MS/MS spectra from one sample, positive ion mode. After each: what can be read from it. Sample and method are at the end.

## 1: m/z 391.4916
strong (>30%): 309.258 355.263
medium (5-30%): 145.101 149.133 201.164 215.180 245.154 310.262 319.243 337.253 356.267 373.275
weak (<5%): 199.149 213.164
Low-mass fragments fit 149.133 C11H17+, 145.101 C11H13+. Observed at 1007 s.

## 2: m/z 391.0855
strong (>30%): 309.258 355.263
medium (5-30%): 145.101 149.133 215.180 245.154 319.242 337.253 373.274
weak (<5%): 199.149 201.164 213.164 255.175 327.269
Low-mass fragments fit 149.133 C11H17+, 145.101 C11H13+. Observed at 1007 s.

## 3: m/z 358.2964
strong (>30%): 293.212 305.249 [C20H33O2+ loss of 2 H2O + NH3] 323.259 [C20H35O3+ loss of H2O + NH3]
medium (5-30%): 81.071 [C6H9+] 83.086 [C6H11+] 95.086 [C7H11+] 109.102 [C8H13+] 121.102 [C9H13+] 137.097 [C9H13O+] 149.133 [C11H17+] 165.092 [C10H13O2+] 193.123 [C12H17O2+] 269.227 [C20H29+ loss of H11NO4] 287.238 [C20H31O+ loss of H9NO3]
Likely formula C20H36O4 ([M+NH4]+, ion C20H40NO4+). (p = 0.89). Observed at 1016 s.

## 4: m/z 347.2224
strong (>30%): 165.092 [C10H13O2+] 203.108 [C13H15O2+] 329.221 347.221 [C21H31O4+ precursor]
medium (5-30%): 81.071 [C6H9+] 95.086 [C7H11+] 107.086 [C8H11+] 159.117 [C12H15+] 177.092 [C11H13O2+] 177.128 [C12H17O+] 205.123 [C13H17O2+] 217.122 301.229 311.201 [C21H27O2+ loss of 2 H2O]
Likely formula C21H30O4 ([M+H]+, ion C21H31O4+). (p = 0.89). Observed at 1022 s.
Ranked candidates for C21H30O4 [M+H]+: Cc1c(C)c2c(c(C)c1O)C=CC(C)(CCCC(C)CCC(=O)O)O2 (in silico), p=11%; CCOC(=O)C(C)=CCCC1(C)CCc2c(C)c(O)c(C)c(C)c2O1, p=3%; not listed, p=86%

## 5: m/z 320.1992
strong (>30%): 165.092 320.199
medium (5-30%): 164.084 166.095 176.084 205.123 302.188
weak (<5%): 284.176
Formula candidates: C15H31NO4P+, score 0.81; C17H26N3O3+, score 0.15. The first would be C15H30NO4P as [M+H]+. Observed at 1025 s.

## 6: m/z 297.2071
strong (>30%): 67.055 [C5H7+] 81.071 [C6H9+] 95.086 [C7H11+] 97.102 [C7H13+] 99.081 [C6H11O+] 109.102 [C8H13+] 123.117 [C9H15+] 135.117 [C10H15+] 261.222 279.233
medium (5-30%): 69.071 [C5H9+] 107.086 [C8H11+] 121.102 [C9H13+] 251.201 [C16H27O2+ loss of CH2O2]
Tentative composition C17H29O4+. (p = 0.75). Observed at 1032 s.

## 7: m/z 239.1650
strong (>30%): 95.086 [C7H11+] 109.102 [C8H13+] 121.102 [C9H13+] 123.081 [C8H11O+] 123.117 [C9H15+] 221.085 239.162
medium (5-30%): 67.055 [C5H7+] 69.071 [C5H9+] 81.071 [C6H9+] 83.086 [C6H11+] 107.086 [C8H11+] 195.139 [C12H19O2+ loss of C2H4O] 221.154 [C14H21O2+ loss of H2O]
Composition C14H23O3+; not identified further. (p = 1.00). Observed at 1035 s.

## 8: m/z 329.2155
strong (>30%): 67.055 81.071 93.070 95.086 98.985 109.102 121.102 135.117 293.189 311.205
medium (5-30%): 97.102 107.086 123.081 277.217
Low-mass fragments fit 135.117 C10H15+, 123.081 C8H11O+, 121.102 C9H13+, 109.102 C8H13+, 107.086 C8H11+, 97.102 C7H13+, 95.086 C7H11+, 93.070 C7H9+, 81.071 C6H9+, 67.055 C5H7+. Observed at 1037 s.

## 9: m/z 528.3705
strong (>30%): 95.086 [C7H11+] 109.102 [C8H13+] 135.117 [C10H15+] 149.133 [C11H17+] 159.117 [C12H15+] 161.133 [C12H17+] 173.133 [C13H17+] 175.149 [C13H19+] 177.165 [C13H21+] 189.164 [C14H21+] 201.164 [C15H21+] 207.175 [C14H23O+] 275.165 [C17H23O3+] 451.323 [C30H43O3+ loss of C2H7NO2]
Likely formula C32H46O5 ([M+NH4]+, ion C32H50NO5+). (p = 0.76). Observed at 1039 s.

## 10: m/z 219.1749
strong (>30%): 219.175 [C15H23O+ precursor]
medium (5-30%): 95.050 [C6H7O+] 141.001 203.144 [C14H19O+ loss of CH4]
weak (<5%): 57.071 [C4H9+] 77.039 [C6H5+] 81.071 [C6H9+] 95.086 [C7H11+] 105.045 109.102 [C8H13+] 121.102 [C9H13+ loss of C6H10O] 159.117 [C12H15+ loss of C3H8O] 165.092 201.165 [C15H21+ loss of H2O]
Likely formula C15H22O ([M+H]+, ion C15H23O+). (p = 0.79). Observed at 1050 s.

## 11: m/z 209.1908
strong (>30%): 69.071 [C5H9+] 81.071 [C6H9+] 85.029 93.071 [C7H9+] 95.086 [C7H11+] 107.086 [C8H11+] 109.102 [C8H13+] 121.102 [C9H13+ loss of C5H12O] 131.086 135.117 [C10H15+ loss of C4H10O] 149.097 149.133 [C11H17+ loss of C3H8O] 191.181 [C14H23+ loss of H2O] 209.191 [C14H25O+ precursor]
Likely formula C14H24O ([M+H]+, ion C14H25O+). (p = 0.73). Observed at 1051 s.

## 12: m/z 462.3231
strong (>30%): 209.133 [C16H17+]
medium (5-30%): 73.048 91.058 223.063 249.164 285.011 286.011 299.064 300.064 343.228 [C22H31O3+] 363.269 [C26H35O+ loss of CH9NO4] 381.281 [C26H37O2+ loss of CH7NO3] 409.276 [C27H37O3+ loss of 2 H2O + NH3] 427.285 [C27H39O4+ loss of H2O + NH3]
Tentative composition C27H44NO5+. (p = 0.83). Observed at 1052 s.

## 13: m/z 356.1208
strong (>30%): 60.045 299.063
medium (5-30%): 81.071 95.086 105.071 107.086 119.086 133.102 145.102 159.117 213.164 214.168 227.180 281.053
Low-mass fragments fit 145.102 C11H13+, 133.102 C10H13+, 119.086 C9H11+, 107.086 C8H11+, 105.071 C8H9+, 95.086 C7H11+, 81.071 C6H9+, 60.045 C2H6NO+. Observed at 1056 s.

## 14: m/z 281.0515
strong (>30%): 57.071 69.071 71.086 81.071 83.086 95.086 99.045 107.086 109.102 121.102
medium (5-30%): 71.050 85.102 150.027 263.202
Low-mass fragments fit 71.086 C5H11+, 71.050 C4H7O+, 69.071 C5H9+, 57.071 C4H9+. Observed at 1056 s.

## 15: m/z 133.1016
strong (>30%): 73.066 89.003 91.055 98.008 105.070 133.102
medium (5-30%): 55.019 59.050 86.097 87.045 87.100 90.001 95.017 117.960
Precursor loses C2H4 to 105.070, C3H6 to 91.055. Low-mass fragments fit 105.070 C8H9+, 91.055 C7H7+. Possible markers: 91.055 (benzyl or tropylium). Observed at 1058 s.

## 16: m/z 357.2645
strong (>30%): 81.071 [C6H9+] 95.086 [C7H11+] 109.102 [C8H13+] 121.102 [C9H13+] 135.117 [C10H15+] 147.117 [C11H15+] 149.133 [C11H17+] 161.133 [C12H17+] 175.149 [C13H19+] 195.139 [C12H19O2+] 215.180 221.154 247.170 275.202 [C18H27O2+ loss of C2H10O3]
Likely formula C20H36O5 ([M+H]+, ion C20H37O5+). This scan alone may not settle the call. (p = 0.86). Observed at 1059 s.

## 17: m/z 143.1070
strong (>30%): 55.055 [C4H7+ loss of C4H8O2] 69.071 [C5H9+ loss of C3H6O2] 83.086 [C6H11+ loss of C2H4O2] 85.066 [C5H9O+ loss of C3H6O] 97.066 [C6H9O+ loss of C2H6O] 97.102 [C7H13+ loss of CH2O2] 125.097 [C8H13O+ loss of H2O]
medium (5-30%): 69.034 [C4H5O+ loss of C4H10O] 71.050 [C4H7O+ loss of C4H8O] 81.071 [C6H9+ loss of C2H6O2] 107.086 [C8H11+ loss of 2 H2O] 125.060 125.071 143.107 [C8H15O2+ precursor]
Likely formula C8H14O2 ([M+H]+, ion C8H15O2+). (p = 0.83). Observed at 1062 s.

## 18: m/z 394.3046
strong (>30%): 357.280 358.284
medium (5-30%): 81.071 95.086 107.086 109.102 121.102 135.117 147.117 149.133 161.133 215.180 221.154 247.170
Precursor loses 2 H2O to 358.284. Low-mass fragments fit 161.133 C12H17+, 149.133 C11H17+, 147.117 C11H15+, 135.117 C10H15+, 121.102 C9H13+, 109.102 C8H13+, 107.086 C8H11+, 95.086 C7H11+, 81.071 C6H9+. Observed at 1062 s.

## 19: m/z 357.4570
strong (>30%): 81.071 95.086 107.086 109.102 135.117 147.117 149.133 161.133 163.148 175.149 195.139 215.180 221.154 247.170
Low-mass fragments fit 149.133 C11H17+, 147.117 C11H15+, 135.117 C10H15+, 109.102 C8H13+, 107.086 C8H11+, 95.086 C7H11+, 81.071 C6H9+. Observed at 1065 s.

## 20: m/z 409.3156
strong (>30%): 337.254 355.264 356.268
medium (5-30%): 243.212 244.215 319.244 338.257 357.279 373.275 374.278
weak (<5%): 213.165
[M+NH4]+ of C24H38O4; a weak lead is 7alpha-hydroxy-3-oxo-5beta-cholan-24-oate, CC(CCC(=O)O)C1CCC2C3C(O)CC4CC(=O)CCC4(C)C3CCC12C or something close to it. Likely class: Steroids and steroid derivatives. What was isolated is the M+1 isotope of that ion. (p = 0.63). Observed at 1068 s.

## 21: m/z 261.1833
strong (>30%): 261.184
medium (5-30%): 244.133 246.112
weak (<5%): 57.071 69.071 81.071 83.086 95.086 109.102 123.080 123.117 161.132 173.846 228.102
Composition C15H26NaO2+; not identified further. This ion alone may not settle the call. Observed at 1079 s.

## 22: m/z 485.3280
strong (>30%): 98.985 161.133 [C12H17+] 173.022 277.217 [C18H29O2+] 295.228 [C18H31O3+]
medium (5-30%): 95.086 [C7H11+] 113.097 [C7H13O+] 121.102 [C9H13+] 135.117 [C10H15+] 147.118 [C11H15+] 149.133 [C11H17+] 165.128 [C11H17O+] 177.164 [C13H21+] 203.144 [C14H19O+]
Tentative composition C30H45O5+. This ion alone may not settle the call. (p = 0.67). Observed at 1084 s.

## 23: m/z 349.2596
strong (>30%): 199.170 [C12H23O2+]
medium (5-30%): 227.023 331.263
weak (<5%): 211.029 225.043 303.271
[M+H]+ of C18H36O6; a weak lead is 2-[2-[2-(2-hydroxyethoxy)ethoxy]ethoxy]ethyl decanoate, CCCCCCCCCC(=O)OCCOCCOCCOCCO or something close to it. (p = 0.51). Observed at 1097 s.
Ranked candidates for C18H36O6 [M+H]+: 2-[2-[2-(2-hydroxyethoxy)ethoxy]ethoxy]ethyl decanoate, CCCCCCCCCC(=O)OCCOCCOCCOCCO, p=30%; not listed, p=70%

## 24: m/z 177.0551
strong (>30%): 145.029 [C9H5O2+ loss of CH4O] 149.024 [C8H5O3+ loss of C2H4]
medium (5-30%): 59.050 95.086 177.055 [C10H9O3+ precursor]
weak (<5%): 121.102
Likely formula C10H8O3 ([M+H]+, ion C10H9O3+). (p = 0.81). Observed at 1103 s.
Ranked candidates for C10H10O4 [M+H-H2O]+: Monoethyl phthalate, CCOC(=O)c1ccccc1C(=O)O, p=16%; not listed, p=84%

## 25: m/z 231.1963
strong (>30%): 97.102 [C7H13+] 111.117 [C8H15+] 139.112 157.123 [C9H17O2+ loss of C4H10O]
medium (5-30%): 57.071 [C4H9+] 69.071 [C5H9+] 97.066 [C6H9O+] 121.102 [C9H13+]
weak (<5%): 83.050 [C5H7O+] 175.134 [C9H19O3+ loss of C4H8]
Likely formula C13H26O3 ([M+H]+, ion C13H27O3+). (p = 0.99). Observed at 1105 s.

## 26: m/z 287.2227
strong (>30%): 69.071 [C5H9+] 111.117 [C8H15+]
medium (5-30%): 71.086 [C5H11+] 81.071 [C6H9+] 83.086 [C6H11+] 95.086 [C7H11+]
weak (<5%): 55.055 [C4H7+] 123.117 [C9H15+]
[M+H]+ of C16H30O4; probably 2,2,4-Trimethyl-1,3-pentadienol diisobutyrate, CC(C)C(=O)OCC(C)(C)C(OC(=O)C(C)C)C(C)C or a near isomer. Likely class: Carboxylic acids and derivatives. (p = 0.72). Observed at 1108 s.
Ranked candidates for C16H30O4 [M+H]+: 2,2,4-Trimethyl-1,3-pentadienol diisobutyrate, CC(C)C(=O)OCC(C)(C)C(OC(=O)C(C)C)C(C)C, p=45%; not listed, p=55%

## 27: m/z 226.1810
strong (>30%): 57.071 [C4H9+] 117.980 135.081 161.970 209.154 [C13H21O2+ loss of NH3]
medium (5-30%): 69.071 [C5H9+] 81.071 [C6H9+] 83.087 [C6H11+] 85.066 [C5H9O+] 95.086 [C7H11+] 109.102 [C8H13+] 121.102 [C9H13+] 143.959 153.091 [C9H13O2+ loss of C4H11N]
Likely formula C13H20O2 ([M+NH4]+, ion C13H24NO2+). (p = 0.93). Observed at 1114 s.

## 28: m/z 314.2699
strong (>30%): 67.055 [C5H7+] 81.071 [C6H9+] 93.071 [C7H9+] 95.086 [C7H11+] 109.102 [C8H13+] 121.102 [C9H13+] 123.117 [C9H15+] 278.221 279.233 [C18H31O2+ loss of H2O + NH3]
medium (5-30%): 107.086 [C8H11+] 122.105 135.117 [C10H15+] 149.133 [C11H17+] 225.043
Composition C18H36NO3+; not identified further. (p = 1.00). Observed at 1114 s.

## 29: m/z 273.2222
strong (>30%): 71.086 [C5H11+] 255.211 273.222 [C19H29O+ precursor]
medium (5-30%): 57.071 [C4H9+] 69.071 [C5H9+] 81.071 [C6H9+] 83.086 [C6H11+] 95.086 [C7H11+] 97.066 [C6H9O+] 109.102 [C8H13+] 121.102 [C9H13+] 145.102 [C11H13+] 149.133 [C11H17+] 163.149 [C12H19+]
Composition C19H29O+; not identified further. (p = 0.99). Observed at 1120 s.

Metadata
Sample origin: Mus musculus
Acquired on: Q-Exactive
Study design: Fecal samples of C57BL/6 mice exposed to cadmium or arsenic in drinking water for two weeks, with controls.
Sample metadata: method: nanoLC Q-Exactive positive DDA; material: feces; time: 2 weeks exposure; strain: C57BL/6; medium: drinking water
Title: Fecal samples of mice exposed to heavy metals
